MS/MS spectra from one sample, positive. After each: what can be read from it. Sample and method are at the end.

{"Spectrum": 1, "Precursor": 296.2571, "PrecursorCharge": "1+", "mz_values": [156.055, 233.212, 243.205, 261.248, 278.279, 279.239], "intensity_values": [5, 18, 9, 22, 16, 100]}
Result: Ion formula probably C18H34NO2+. Much of the strong signal is not assigned to this ion. RT 14.8 min.

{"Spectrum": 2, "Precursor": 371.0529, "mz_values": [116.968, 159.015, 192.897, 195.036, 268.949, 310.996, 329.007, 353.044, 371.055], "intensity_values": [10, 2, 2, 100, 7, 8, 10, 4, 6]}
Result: Likely metal adduct ion. Confidence 0.78. RT 15.0 min.

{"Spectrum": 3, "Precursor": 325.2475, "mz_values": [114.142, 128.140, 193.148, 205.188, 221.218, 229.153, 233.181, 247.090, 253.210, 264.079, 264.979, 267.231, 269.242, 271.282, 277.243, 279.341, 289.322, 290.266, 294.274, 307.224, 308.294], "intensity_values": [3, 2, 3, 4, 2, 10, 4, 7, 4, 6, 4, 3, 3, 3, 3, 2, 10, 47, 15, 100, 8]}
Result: Ion formula probably C18H33N2O3+. A better scan would help confirm this. Much of the strong signal is not assigned to this ion. RT 15.1 min.

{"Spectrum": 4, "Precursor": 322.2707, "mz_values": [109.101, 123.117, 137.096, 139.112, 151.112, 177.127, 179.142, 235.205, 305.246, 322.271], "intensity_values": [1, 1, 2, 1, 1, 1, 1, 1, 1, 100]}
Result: Precursor loses NH3 to 305.246. Small ions: 109.101 C8H13+. No formula scored well. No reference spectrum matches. RT 15.2 min.

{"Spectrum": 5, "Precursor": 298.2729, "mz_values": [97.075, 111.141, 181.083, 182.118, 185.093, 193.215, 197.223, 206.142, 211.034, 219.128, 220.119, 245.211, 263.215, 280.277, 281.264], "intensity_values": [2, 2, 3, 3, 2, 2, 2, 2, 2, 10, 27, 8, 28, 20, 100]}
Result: Ion formula probably C18H36NO2+. Much of the strong signal is not assigned to this ion. RT 15.3 min.

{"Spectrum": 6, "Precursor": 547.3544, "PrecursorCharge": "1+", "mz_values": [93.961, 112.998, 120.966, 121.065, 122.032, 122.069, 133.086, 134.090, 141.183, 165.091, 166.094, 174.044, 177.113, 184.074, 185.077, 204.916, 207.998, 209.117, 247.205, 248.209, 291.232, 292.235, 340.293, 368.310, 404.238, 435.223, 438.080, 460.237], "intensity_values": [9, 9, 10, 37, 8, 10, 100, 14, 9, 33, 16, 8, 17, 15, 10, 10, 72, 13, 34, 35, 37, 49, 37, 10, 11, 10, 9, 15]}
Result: Small ions: 133.086 C6H13O3+, 121.065 C8H9O+. Possible markers: 133.086 (polyethylene glycol unit). Tentative formulas, best first: C31H51N2O4S+ (score 0.22, explains 84%). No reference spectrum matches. RT 15.6 min.

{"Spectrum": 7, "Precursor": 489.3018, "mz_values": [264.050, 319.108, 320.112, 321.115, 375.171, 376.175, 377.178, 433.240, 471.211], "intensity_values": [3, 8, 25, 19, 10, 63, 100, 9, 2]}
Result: Ion formula probably C29H44O4P+. The selected precursor is its M+2 isotope peak. RT 15.6 min.

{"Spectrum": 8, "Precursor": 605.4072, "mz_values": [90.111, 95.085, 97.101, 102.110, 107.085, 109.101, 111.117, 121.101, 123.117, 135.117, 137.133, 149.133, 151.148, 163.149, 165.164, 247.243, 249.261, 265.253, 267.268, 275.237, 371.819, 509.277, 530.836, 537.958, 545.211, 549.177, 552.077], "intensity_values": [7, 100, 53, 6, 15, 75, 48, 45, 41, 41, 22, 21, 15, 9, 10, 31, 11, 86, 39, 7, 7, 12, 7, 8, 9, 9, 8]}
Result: Small ions: 165.164 C12H21+, 151.148 C11H19+, 149.133 C11H17+, 137.133 C10H17+, 135.117 C10H15+, 123.117 C9H15+, 121.101 C9H13+, 111.117 C8H15+, 109.101 C8H13+, 107.085 C8H11+, 97.101 C7H13+, 95.085 C7H11+. Tentative formulas, best first: C41H53N2O2+ (score 0.14, explains 86%). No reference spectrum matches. RT 15.9 min.

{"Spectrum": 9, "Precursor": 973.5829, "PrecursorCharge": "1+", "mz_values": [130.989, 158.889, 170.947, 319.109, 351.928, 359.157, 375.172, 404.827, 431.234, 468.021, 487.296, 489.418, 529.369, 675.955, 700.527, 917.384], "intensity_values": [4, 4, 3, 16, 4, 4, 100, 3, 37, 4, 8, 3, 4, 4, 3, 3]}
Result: Ion formula probably C58H87O8P2+. Confidence 0.83. RT 16.0 min.
Fragment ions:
- 319.109: C17H20O4P+
- 375.172: C21H28O4P+
Chance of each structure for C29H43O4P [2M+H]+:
- CC(C)(C)c1cc2c(c(C(C)(C)C)c1)OP(=O)(O)Oc1c(cc(C(C)(C)C)cc1C(C)(C)C)C2 (0.30)
- not listed (0.70)

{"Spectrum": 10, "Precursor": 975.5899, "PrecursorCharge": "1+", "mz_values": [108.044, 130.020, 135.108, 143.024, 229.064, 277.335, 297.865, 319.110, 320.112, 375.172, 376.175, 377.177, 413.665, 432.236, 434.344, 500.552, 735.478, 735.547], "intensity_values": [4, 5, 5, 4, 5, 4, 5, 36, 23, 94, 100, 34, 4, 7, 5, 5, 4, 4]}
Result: Ion formula probably C58H87O8P2+. The selected precursor is its M+2 isotope peak. RT 16.0 min.

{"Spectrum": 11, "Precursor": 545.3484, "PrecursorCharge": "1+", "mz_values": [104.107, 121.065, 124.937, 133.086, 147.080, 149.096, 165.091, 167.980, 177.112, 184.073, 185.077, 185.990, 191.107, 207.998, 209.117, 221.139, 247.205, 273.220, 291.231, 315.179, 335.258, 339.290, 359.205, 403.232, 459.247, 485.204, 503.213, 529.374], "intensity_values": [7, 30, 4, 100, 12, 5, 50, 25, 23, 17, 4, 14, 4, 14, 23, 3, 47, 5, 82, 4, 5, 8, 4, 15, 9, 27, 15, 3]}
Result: Small ions: 149.096 C10H13O+, 133.086 C6H13O3+, 121.065 C8H9O+, 104.107 C5H14NO+. Possible markers: 133.086 (polyethylene glycol unit). No formula scored well. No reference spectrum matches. RT 16.3 min.

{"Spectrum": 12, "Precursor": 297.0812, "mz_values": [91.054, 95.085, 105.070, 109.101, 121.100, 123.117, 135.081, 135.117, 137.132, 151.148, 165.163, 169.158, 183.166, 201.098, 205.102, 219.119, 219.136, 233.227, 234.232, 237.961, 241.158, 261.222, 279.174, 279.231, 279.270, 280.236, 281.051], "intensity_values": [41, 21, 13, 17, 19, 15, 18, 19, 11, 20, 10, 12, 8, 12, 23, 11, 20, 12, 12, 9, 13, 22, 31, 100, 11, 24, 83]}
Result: Small ions: 135.081 C9H11O+, 123.117 C9H15+, 105.070 C8H9+, 95.085 C7H11+, 91.054 C7H7+. Possible markers: 91.054 (benzyl or tropylium). No formula scored well. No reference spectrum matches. RT 16.6 min.

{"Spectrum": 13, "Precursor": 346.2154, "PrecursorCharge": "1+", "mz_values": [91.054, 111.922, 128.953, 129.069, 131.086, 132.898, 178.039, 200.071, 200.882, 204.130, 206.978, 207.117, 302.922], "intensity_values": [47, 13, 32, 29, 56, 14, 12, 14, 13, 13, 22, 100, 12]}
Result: Ion formula probably C24H28NO+. A better scan would help confirm this. Confidence 0.73. RT 16.9 min.
Fragment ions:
- 91.054: C7H7+
- 129.069: C10H9+
- 131.086: C10H11+
- 207.117: C16H15+

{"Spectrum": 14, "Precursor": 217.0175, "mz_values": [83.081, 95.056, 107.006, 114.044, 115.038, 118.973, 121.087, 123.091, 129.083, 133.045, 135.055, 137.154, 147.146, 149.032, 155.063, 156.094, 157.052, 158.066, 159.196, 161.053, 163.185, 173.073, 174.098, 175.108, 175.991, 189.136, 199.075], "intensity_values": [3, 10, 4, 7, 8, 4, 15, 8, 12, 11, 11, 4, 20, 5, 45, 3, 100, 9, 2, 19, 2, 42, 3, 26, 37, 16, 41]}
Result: Small ions: 115.038 C5H7O3+. No formula scored well. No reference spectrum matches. RT 17.0 min.

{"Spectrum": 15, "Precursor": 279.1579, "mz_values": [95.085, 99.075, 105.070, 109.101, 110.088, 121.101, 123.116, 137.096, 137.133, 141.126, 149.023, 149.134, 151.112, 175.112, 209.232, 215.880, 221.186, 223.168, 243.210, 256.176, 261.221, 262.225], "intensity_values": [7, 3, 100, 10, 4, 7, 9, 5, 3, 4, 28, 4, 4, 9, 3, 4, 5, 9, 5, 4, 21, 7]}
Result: Ion formula probably C16H23O4+. Confidence 0.88. RT 17.2 min.
Fragment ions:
- 95.085: C7H11+
- 105.070: C8H9+
- 109.101: C8H13+
- 121.101: C9H13+
- 123.116: C9H15+
- 137.096: C9H13O+
- 149.023: C8H5O3+
- 151.112: C10H15O+
- 175.112: C12H15O+
- 223.168: C14H23O2+

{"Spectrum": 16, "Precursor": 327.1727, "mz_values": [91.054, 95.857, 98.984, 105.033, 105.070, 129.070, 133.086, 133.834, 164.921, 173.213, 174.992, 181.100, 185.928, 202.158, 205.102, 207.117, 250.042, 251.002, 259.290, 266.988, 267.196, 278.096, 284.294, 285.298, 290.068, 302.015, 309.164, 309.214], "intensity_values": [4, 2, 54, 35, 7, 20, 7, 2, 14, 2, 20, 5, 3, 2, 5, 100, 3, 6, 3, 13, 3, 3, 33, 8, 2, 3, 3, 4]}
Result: Ion formula probably C24H23O+. Confidence 0.57. RT 17.3 min.
Fragment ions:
- 105.033: C7H5O+
- 105.070: C8H9+
- 129.070: C10H9+
- 181.100: C14H13+
- 205.102: C16H13+
- 207.117: C16H15+
Chance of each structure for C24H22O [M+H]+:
- O=C(CC(CC=Cc1ccccc1)c1ccccc1)c1ccccc1 (in silico) (0.15)
- not listed (0.85)

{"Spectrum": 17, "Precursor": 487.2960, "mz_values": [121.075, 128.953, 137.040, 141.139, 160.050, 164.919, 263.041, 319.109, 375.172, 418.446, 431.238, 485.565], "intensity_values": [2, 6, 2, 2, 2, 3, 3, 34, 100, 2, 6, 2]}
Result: Likely formula C29H43O4P ([M+H]+, ion C29H44O4P+). A better scan would help confirm this. Confidence 0.71. RT 17.6 min.
Fragment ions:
- 319.109: C17H20O4P+
- 375.172: C21H28O4P+
Chance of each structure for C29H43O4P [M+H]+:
- CC(C)(C)c1cc2c(c(C(C)(C)C)c1)OP(=O)(O)Oc1c(cc(C(C)(C)C)cc1C(C)(C)C)C2 (0.33)
- not listed (0.67)

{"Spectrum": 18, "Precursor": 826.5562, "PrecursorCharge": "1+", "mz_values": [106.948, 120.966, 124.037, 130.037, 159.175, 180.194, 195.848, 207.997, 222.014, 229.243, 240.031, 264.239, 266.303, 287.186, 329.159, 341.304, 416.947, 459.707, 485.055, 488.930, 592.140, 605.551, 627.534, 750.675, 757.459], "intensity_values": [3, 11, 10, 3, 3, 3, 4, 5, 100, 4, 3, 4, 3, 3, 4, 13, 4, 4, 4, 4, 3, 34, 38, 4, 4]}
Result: Ion formula probably C43H82NNaO10P+. Confidence 0.66. RT 17.7 min.
Fragment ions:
- 124.037: C4H7NNaO2+
- 207.997: C3H8NNaO6P+
- 222.014: C4H10NNaO6P+
- 341.304: C21H41O3+
- 605.551: C39H73O4+
Chance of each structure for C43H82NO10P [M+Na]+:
- CCCCCCCCC=CCCCCCCCC(=O)OC(COC(=O)CCCCCCCCCCCCCCCCC)COP(=O)(O)OCCNCC(=O)O (0.07)
- PT(18:0/18:1(9Z)), CCCCCCCCC=CCCCCCCCC(=O)OC(COC(=O)CCCCCCCCCCCCCCCCC)COP(=O)(O)OC(C)C(N)C(=O)O (0.06)
- not listed (0.87)

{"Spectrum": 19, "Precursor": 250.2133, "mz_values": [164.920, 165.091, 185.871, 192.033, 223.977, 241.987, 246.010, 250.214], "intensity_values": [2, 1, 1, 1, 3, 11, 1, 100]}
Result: Ion formula probably C14H29NNaO+. This ion alone may not settle the call. RT 17.8 min.

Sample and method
Organism or sample type: Homo sapiens
Instrument: LTQ Orbitrap Velos
Study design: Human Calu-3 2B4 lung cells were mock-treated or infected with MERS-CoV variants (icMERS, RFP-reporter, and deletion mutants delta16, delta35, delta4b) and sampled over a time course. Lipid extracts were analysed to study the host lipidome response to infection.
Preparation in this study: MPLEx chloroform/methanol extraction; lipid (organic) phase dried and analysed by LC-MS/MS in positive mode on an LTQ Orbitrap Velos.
Time: 3 hours
Treatment: MERS-CoV delta4b mutant infection
Method: lipidomics, positive mode
Material: Calu-3 2B4 cells
Data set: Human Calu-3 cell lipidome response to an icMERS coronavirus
